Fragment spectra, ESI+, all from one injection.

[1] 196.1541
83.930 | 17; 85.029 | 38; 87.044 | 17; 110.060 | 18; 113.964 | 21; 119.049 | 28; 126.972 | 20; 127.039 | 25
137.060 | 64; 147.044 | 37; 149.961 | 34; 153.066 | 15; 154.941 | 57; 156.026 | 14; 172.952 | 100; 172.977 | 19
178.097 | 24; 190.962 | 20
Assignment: Not annotated. RT = 25 s

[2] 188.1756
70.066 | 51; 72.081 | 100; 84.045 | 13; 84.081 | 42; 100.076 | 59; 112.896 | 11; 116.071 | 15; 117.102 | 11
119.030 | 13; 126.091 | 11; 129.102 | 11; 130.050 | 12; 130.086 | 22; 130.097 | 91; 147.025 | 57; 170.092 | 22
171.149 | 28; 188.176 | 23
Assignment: [M+H]+ of C9H21N3O, probably N1-Acetylspermidine, CC(=O)NCCCNCCCCN. RT = 14 s.
Structure candidates for C9H21N3O [M+H]+, most likely first: N1-Acetylspermidine, CC(=O)NCCCNCCCCN (0.75); N8-Acetylspermidine, CC(=O)NCCCCNCCCN (0.03); not listed (0.22)
Peaks: 188.176 = C9H22N3O+ (precursor); 171.149 = C9H19N2O+ (loss of NH3); 130.097 = C5H12N3O+ (loss of C4H10); 129.102 = C6H13N2O+ (piece *CNCCCNC(C)=O); 117.102 = C5H13N2O+ (piece *NCCCNC(C)=O); 100.076 = C5H10NO+ (piece *CCCNC(C)=O); 84.081 = C5H10N+ (loss of C4H12N2O); 84.045 = C4H6NO+ (loss of C5H16N2); 72.081 = C4H10N+ (piece *CCCCN); 70.066 = C4H8N+ (loss of C5H14N2O)

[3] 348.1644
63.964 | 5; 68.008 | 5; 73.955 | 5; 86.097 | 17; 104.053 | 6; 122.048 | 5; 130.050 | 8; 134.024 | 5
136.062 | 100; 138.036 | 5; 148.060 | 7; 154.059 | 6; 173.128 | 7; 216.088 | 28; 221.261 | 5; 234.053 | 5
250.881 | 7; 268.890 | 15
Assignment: Best ion formula, uncertain: C15H26NO8+. This spectrum alone may not be enough to confirm it. RT = 29 s

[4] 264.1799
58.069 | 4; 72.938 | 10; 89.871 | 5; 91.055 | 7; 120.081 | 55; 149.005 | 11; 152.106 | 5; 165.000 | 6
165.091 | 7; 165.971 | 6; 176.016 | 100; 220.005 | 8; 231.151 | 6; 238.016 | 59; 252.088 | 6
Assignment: Best ion formula, uncertain: C12H26NO5+. This spectrum alone may not be enough to confirm it. Some main peaks are unassigned, so the spectrum may be mixed. RT = 31 s

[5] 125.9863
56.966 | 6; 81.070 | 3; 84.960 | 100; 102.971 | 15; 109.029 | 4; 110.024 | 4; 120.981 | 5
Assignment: Reads as calcium adduct ion (CaC3H4NO2+). RT = 29 s

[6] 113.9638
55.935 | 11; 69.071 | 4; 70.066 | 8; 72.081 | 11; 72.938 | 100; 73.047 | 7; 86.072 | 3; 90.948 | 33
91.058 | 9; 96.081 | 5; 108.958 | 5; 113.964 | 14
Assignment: Reads as iron adduct ion (FeC2H4NO+). RT = 25 s

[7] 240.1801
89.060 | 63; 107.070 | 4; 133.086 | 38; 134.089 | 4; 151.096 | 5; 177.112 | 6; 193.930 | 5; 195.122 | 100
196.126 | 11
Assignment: [M+NH4]+ of C10H22O5, probably 3,6,9,12-Tetraoxatetradecan-1-ol, CCOCCOCCOCCOCCO. RT = 33 s.
Structure candidates for C10H22O5 [M+NH4]+, most likely first: 3,6,9,12-Tetraoxatetradecan-1-ol, CCOCCOCCOCCOCCO (0.73); not listed (0.27)
Peaks: 195.122 = C8H19O5+ (loss of C2H7N); 177.112 = C8H17O4+ (loss of C2H9NO); 151.096 = C6H15O4+ (piece *OCCOCCOCCO); 89.060 = C4H9O2+ (loss of C6H17NO3)

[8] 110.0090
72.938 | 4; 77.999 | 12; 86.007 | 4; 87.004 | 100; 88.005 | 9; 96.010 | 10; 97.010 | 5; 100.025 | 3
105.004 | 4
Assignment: Reads as magnesium adduct ion (MgC3H4NO2+). RT = 32 s

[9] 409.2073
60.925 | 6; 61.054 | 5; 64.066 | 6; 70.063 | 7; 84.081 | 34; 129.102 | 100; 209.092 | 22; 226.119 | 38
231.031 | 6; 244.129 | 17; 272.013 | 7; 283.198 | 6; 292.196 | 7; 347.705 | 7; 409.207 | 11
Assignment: [M+H]+ of C19H28N4O6; probably Asp-Lys-Phe, NCCCCC(NC(=O)C(N)CC(=O)O)C(=O)NC(Cc1ccccc1)C(=O)O or a near isomer. Class: Polypeptides. RT = 34 s.
Structure candidates for C19H28N4O6 [M+H]+, most likely first: Asp-Lys-Phe, NCCCCC(NC(=O)C(N)CC(=O)O)C(=O)NC(Cc1ccccc1)C(=O)O (0.70); not listed (0.30)
Peaks: 409.207 = C19H29N4O6+ (precursor); 244.129 = C10H18N3O4+ (loss of C9H11NO2); 226.119 = C10H16N3O3+ (loss of C9H13NO3); 209.092 = C10H13N2O3+; 129.102 = C6H13N2O+; 84.081 = C5H10N+

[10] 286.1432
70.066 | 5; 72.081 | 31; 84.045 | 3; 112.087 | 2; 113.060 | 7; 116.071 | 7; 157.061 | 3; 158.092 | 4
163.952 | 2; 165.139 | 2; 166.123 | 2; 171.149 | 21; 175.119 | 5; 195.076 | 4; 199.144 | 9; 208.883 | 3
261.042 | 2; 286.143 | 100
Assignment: Best ion formula, uncertain: C17H20NO3+. RT = 28 s.
Peaks: 286.143 = C17H20NO3+ (precursor); 166.123 = C10H16NO+ (loss of C7H4O2); 116.071 = C5H10NO2+ (loss of C12H10O); 113.060 = C6H9O2+ (loss of C11H11NO); 84.045 = C4H6NO+; 72.081 = C4H10N+; 70.066 = C4H8N+

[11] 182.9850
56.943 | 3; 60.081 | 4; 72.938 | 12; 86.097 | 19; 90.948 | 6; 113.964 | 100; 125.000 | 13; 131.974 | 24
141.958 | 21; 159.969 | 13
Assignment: Reads as inorganic or metal-containing ion. RT = 26 s

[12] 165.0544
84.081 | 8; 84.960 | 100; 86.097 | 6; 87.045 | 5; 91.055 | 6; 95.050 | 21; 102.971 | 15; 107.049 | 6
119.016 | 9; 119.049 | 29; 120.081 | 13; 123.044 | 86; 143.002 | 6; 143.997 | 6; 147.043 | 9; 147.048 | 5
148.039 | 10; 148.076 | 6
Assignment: Losses from the precursor: C2H2O to 123.044, CH2O2 to 119.049. By mass alone: 123.044 C7H7O2+, 107.049 C7H7O+, 95.050 C6H7O+, 91.055 C7H7+, 86.097 C5H12N+. RT = 22 s

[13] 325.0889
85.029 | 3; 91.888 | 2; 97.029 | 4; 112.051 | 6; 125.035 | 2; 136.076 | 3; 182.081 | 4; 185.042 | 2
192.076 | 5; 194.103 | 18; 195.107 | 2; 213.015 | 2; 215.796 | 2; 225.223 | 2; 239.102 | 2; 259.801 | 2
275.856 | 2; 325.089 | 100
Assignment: Best ion formula, uncertain: C13H18NaO8+. A better scan would help confirm this. RT = 29 s

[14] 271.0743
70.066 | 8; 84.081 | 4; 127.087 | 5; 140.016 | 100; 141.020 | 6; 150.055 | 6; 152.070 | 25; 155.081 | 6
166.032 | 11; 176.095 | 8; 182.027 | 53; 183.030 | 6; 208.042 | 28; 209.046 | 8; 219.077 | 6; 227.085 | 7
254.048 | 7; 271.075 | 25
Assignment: [M+H]+ of C11H14N2O4S, probably 3-(Cystein-S-yl)paracetamol, CC(=O)Nc1ccc(O)c(SCC(N)C(=O)O)c1. Class: Carboxylic acids and derivatives. RT = 30 s.
Structure candidates for C11H14N2O4S [M+H]+, most likely first: 3-(Cystein-S-yl)paracetamol, CC(=O)Nc1ccc(O)c(SCC(N)C(=O)O)c1 (0.73); not listed (0.27)
Peaks: 271.075 = C11H15N2O4S+ (precursor); 254.048 = C11H12NO4S+ (loss of NH3); 227.085 = C10H15N2O2S+ (loss of CO2); 219.077 = C11H11N2O3+ (loss of H4OS); 208.042 = C10H10NO2S+ (loss of CH5NO2); 182.027 = C8H8NO2S+ (piece *Sc1cc(NC(C)=O)ccc1O); 166.032 = C8H8NOS+ (loss of C3H7NO3); 155.081 = C7H11N2O2+ (loss of C4H4O2S); 152.070 = C8H10NO2+ (piece *c1cc(NC(C)=O)ccc1O); 150.055 = C8H8NO2+ (piece *c1cc(NC(C)=O)ccc1O); 140.016 = C6H6NOS+ (loss of C5H9NO3); 127.087 = C6H11N2O+ (loss of C5H4O3S); 84.081 = C5H10N+ (loss of C6H5NO4S); 70.066 = C4H8N+

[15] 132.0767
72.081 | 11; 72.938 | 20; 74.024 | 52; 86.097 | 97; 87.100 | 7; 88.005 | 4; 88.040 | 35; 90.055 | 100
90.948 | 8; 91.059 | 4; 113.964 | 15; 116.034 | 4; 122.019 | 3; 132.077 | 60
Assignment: [M+H]+ of C4H9N3O2, probably Creatine, CN(CC(=O)O)C(=N)N. Class: Carboxylic acids and derivatives. RT = 26 s.
Structure candidates for C4H9N3O2 [M+H]+, most likely first: Creatine, CN(CC(=O)O)C(=N)N (0.84); not listed (0.16)
Peaks: 132.077 = C4H10N3O2+ (precursor); 90.055 = C3H8NO2+ (loss of CH2N2); 88.040 = C3H6NO2+ (loss of CH4N2); 74.024 = C2H4NO2+ (loss of C2H6N2)

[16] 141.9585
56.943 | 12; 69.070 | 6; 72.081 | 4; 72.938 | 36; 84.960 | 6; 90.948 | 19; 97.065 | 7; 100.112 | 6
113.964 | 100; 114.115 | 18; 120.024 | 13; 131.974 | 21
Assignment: Reads as inorganic or metal-containing ion. RT = 24 s

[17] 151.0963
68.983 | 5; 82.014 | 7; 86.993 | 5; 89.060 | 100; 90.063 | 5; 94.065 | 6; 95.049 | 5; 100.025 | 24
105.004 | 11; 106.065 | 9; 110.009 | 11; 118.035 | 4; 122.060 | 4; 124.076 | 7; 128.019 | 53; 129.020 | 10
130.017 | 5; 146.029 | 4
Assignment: [M+H]+ of C6H14O4, probably Triethylene glycol, OCCOCCOCCO. RT = 24 s.
Structure candidates for C6H14O4 [M+H]+, most likely first: Triethylene glycol, OCCOCCOCCO (0.77); not listed (0.23)
Peaks: 89.060 = C4H9O2+ (piece *CCOCCO)

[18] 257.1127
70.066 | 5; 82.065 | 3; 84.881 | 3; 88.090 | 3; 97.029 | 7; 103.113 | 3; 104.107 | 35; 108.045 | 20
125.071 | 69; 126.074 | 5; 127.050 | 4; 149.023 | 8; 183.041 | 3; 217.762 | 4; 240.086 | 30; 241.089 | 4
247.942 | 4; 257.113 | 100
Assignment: [M+H]+ of C11H16N2O5; best candidate, uncertain: 1-(beta-Ribofuranosyl)-1,4-dihydronicotinamide, NC(=O)C1=CN(C2OC(CO)C(O)C2O)C=CC1. RT = 24 s.
Structure candidates for C11H16N2O5 [M+H]+, most likely first: 1-(beta-Ribofuranosyl)-1,4-dihydronicotinamide, NC(=O)C1=CN(C2OC(CO)C(O)C2O)C=CC1 (0.52); O=C(NC1OC(CO)C(O)C1O)C1=CN=CCC1 (0.04); not listed (0.44)
Peaks: 257.113 = C11H17N2O5+ (precursor); 240.086 = C11H14NO5+ (loss of NH3); 183.041 = C7H7N2O4+ (loss of C4H10O); 149.023 = C8H5O3+ (loss of C3H12N2O2); 127.050 = C5H7N2O2+ (loss of C6H10O3); 125.071 = C6H9N2O+ (loss of C5H8O4); 108.045 = C6H6NO+ (loss of C5H11NO4); 104.107 = C5H14NO+ (loss of C6H3NO4); 97.029 = C5H5O2+ (loss of C6H12N2O3); 82.065 = C5H8N+ (loss of C6H9NO5); 70.066 = C4H8N+ (loss of C7H9NO5)

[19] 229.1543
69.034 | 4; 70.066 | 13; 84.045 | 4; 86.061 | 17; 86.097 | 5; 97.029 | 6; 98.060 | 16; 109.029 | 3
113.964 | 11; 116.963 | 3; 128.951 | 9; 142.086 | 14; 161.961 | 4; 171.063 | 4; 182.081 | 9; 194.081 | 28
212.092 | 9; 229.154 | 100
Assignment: Best ion formula, uncertain: C11H21N2O3+. RT = 20 s.
Peaks: 229.154 = C11H21N2O3+ (precursor); 142.086 = C7H12NO2+ (loss of C4H9NO); 109.029 = C6H5O2+ (loss of C5H16N2O); 98.060 = C5H8NO+ (loss of C6H13NO2); 97.029 = C5H5O2+ (loss of C6H16N2O); 86.097 = C5H12N+ (loss of C6H9NO3); 86.061 = C4H8NO+ (loss of C7H13NO2); 84.045 = C4H6NO+ (loss of C7H15NO2); 70.066 = C4H8N+ (loss of C7H13NO3); 69.034 = C4H5O+ (loss of C7H16N2O2)

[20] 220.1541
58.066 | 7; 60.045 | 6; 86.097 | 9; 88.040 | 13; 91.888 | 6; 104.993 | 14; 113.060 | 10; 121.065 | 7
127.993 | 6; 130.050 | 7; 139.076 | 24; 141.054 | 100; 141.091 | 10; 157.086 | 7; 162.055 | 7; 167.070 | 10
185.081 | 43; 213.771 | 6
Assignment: Best ion formula, uncertain: C10H22NO4+. Some main peaks are unassigned, so the spectrum may be mixed. RT = 31 s

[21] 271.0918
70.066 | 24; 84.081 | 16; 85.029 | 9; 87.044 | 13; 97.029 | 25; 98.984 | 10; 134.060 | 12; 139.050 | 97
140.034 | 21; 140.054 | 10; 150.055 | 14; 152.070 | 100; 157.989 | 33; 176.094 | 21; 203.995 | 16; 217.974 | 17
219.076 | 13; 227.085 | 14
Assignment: Ion C11H15N2O6+, likely [M+H]+ of C11H14N2O6; structure open. RT = 25 s.
Structure candidates for C11H14N2O6 [M+H]+, most likely first: 1 Beta-ribofuranosylpyridin-4-one 3-carboxamide, NC(=O)c1cn(C2OC(CO)C(O)C2O)ccc1=O (0.13); not listed (0.87)
Peaks: 176.094 = C10H12N2O+•; 152.070 = C8H10NO2+ (loss of C3H5NO4); 150.055 = C8H8NO2+ (loss of C3H7NO4); 140.034 = C6H6NO3+ (loss of C5H9NO3); 139.050 = C6H7N2O2+ (loss of C5H8O4); 134.060 = C8H8NO+ (loss of C3H7NO5); 97.029 = C5H5O2+ (loss of C6H10N2O4); 87.044 = C4H7O2+ (loss of C7H8N2O4); 85.029 = C4H5O2+ (loss of C7H10N2O4); 84.081 = C5H10N+ (loss of C6H5NO6); 70.066 = C4H8N+

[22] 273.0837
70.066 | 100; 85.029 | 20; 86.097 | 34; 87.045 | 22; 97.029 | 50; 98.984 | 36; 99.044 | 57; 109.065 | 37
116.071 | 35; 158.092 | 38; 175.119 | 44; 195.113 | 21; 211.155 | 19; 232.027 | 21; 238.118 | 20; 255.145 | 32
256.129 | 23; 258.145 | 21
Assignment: By mass alone: 158.092 C6H12N3O2+, 116.071 C5H10NO2+, 109.065 C7H9O+, 99.044 C5H7O2+, 97.029 C5H5O2+, 87.045 C4H7O2+, 86.097 C5H12N+, 85.029 C4H5O2+. Commonly read as 86.097 (leucine or isoleucine immonium), though other structures fit. RT = 21 s

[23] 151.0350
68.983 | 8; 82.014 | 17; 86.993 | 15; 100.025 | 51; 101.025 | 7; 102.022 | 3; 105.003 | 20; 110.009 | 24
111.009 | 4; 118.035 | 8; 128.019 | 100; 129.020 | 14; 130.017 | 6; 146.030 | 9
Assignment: Reads as magnesium adduct ion (MgC5H7N2O2+). RT = 13 s

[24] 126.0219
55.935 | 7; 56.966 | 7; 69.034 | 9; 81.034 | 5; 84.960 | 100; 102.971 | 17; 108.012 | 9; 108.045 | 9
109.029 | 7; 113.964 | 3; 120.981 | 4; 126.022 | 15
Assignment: The ion is C2H8NO3S+. Some main peaks are unassigned, so the spectrum may be mixed. RT = 18 s

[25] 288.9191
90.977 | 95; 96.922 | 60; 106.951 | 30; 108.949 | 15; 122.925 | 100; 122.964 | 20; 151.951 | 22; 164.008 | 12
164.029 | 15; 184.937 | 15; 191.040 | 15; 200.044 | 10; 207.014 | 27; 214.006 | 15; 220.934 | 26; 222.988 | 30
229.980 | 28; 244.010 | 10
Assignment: Reads as inorganic or metal-containing ion. RT = 14 s

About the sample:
Organism or sample type: Homo sapiens
Instrument: Q Exactive
Study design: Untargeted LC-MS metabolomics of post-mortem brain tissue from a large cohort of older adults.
Sample metadata: material: brain tissue
Title: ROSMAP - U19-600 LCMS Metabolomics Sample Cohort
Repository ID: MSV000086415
